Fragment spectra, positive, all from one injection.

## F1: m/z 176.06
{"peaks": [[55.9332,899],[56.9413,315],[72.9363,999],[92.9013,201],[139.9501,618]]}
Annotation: Likely inorganic or metal-containing ion. (p = 0.80). tR 0.5 min.

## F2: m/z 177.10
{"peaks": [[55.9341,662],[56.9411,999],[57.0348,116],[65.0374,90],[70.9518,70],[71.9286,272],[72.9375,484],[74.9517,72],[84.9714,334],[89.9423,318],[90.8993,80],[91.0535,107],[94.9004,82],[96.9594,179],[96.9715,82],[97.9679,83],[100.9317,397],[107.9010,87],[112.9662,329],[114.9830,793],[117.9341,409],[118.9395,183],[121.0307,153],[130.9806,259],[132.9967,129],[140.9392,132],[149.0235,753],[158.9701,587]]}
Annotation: Likely inorganic or metal-containing ion. (p = 0.80). tR 0.5 min.

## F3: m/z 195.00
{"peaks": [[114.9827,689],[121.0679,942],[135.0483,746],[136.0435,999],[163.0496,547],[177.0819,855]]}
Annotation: Likely inorganic or metal-containing ion. This scan alone may not settle the call. (p = 0.78). tR 0.6 min.

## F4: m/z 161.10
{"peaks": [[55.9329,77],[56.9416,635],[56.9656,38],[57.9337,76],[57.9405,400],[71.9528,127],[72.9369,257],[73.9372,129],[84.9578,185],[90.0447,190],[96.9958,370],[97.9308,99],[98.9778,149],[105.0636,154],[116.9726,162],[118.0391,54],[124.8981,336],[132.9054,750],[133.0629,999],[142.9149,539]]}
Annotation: Likely inorganic or metal-containing ion. This scan alone may not settle the call. (p = 0.78). tR 0.5 min.

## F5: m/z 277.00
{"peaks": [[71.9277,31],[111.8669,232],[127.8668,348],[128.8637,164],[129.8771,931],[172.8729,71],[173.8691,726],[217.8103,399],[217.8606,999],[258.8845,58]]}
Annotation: Likely inorganic or metal-containing ion. (p = 0.80). tR 0.5 min.

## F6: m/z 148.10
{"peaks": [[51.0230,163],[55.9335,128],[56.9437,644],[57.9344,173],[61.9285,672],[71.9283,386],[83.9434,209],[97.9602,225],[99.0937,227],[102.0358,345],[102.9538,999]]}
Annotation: Likely inorganic or metal-containing ion. This scan alone may not settle the call. (p = 0.78). tR 0.5 min.

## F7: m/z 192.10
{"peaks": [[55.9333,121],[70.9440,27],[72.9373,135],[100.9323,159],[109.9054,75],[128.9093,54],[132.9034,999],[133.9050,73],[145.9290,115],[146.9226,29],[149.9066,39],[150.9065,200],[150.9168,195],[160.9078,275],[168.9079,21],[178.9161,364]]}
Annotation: Likely inorganic or metal-containing ion. (p = 0.80). tR 0.5 min.

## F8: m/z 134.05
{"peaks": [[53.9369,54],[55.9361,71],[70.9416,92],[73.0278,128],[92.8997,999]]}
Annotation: Likely inorganic or metal-containing ion. This scan alone may not settle the call. (p = 0.78). tR 0.5 min.

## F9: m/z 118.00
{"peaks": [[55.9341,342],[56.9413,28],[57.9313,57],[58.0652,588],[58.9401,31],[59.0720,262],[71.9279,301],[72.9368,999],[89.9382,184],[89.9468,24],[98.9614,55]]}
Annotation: Likely inorganic or metal-containing ion. (p = 0.80). tR 0.5 min.

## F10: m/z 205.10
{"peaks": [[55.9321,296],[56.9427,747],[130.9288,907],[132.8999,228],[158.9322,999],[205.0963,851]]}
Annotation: Likely inorganic or metal-containing ion. This scan alone may not settle the call. (p = 0.78). tR 0.5 min.

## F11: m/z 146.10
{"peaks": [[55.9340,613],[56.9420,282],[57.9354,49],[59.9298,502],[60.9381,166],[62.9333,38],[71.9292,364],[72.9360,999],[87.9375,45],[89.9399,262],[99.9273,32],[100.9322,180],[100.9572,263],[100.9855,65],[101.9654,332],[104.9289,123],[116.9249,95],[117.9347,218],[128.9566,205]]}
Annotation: Likely inorganic or metal-containing ion. (p = 0.80). tR 0.5 min.

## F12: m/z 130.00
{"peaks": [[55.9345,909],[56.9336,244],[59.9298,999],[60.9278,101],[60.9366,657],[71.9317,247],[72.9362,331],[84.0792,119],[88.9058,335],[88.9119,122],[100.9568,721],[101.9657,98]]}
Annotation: Likely inorganic or metal-containing ion. (p = 0.80). tR 0.5 min.

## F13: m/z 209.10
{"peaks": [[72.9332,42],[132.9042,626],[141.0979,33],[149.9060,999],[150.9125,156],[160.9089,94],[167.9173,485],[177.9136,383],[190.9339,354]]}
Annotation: Likely inorganic or metal-containing ion. (p = 0.80). tR 0.6 min.

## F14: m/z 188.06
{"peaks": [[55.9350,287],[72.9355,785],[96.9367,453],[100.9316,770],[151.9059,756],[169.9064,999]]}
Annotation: Likely inorganic or metal-containing ion. This scan alone may not settle the call. (p = 0.78). tR 0.5 min.

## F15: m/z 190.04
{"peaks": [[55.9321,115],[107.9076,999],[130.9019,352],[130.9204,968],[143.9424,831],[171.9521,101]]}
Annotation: Likely inorganic or metal-containing ion. This scan alone may not settle the call. (p = 0.78). tR 0.5 min.

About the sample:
Organism or sample type: Mus musculus
Mass spectrometer: ABI Sciex 5600 TripleTOF
Genotype: Ahr heterozygous (Ahr+/-)
Material: serum
Treatment: none (chow diet)
Sample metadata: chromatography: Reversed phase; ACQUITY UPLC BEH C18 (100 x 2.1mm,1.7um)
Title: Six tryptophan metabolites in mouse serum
